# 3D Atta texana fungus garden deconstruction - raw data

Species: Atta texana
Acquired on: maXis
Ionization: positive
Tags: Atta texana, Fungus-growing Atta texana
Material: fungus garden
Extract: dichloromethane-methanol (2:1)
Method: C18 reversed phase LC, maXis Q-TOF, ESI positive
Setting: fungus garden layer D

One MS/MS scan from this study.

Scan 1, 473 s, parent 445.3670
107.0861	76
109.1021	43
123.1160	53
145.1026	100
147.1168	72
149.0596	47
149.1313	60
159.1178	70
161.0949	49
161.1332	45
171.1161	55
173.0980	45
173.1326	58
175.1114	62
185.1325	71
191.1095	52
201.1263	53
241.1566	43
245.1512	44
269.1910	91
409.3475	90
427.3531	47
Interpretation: Main product ions: 409.3475 C29H45O+, 185.1325 C14H17+, 175.1114 C12H15O+, 173.1326 C13H17+, 147.1168 C11H15+, 107.0861 C8H11+. Tentative composition C29H49O3+. Class: Steroids and steroid derivatives. Confidence 0.84.
Ranked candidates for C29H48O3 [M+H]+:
- C=C1C(=CC=C2CCCC3(C)C2CCC3C(C)CCCCCC(C)(C)O)CC(O)CC1O, p=11%
- C=C1C(O)CC(=CC=C2CCCC3(C)C2CCC3C(C)C(C)(C)CCC(C)(C)O)CC1O, p=7%
- C=C1C(O)CC(=CC=C2CCCC3(C)C2CCC3C(C)C(CCCC)CCCO)CC1O, p=4%
- C=C1C(O)CC(=CC=C2CCCC3(C)C2CCC3C(C)CCCC(O)(CC)CC)CC1O, p=4%
- other, p=74%
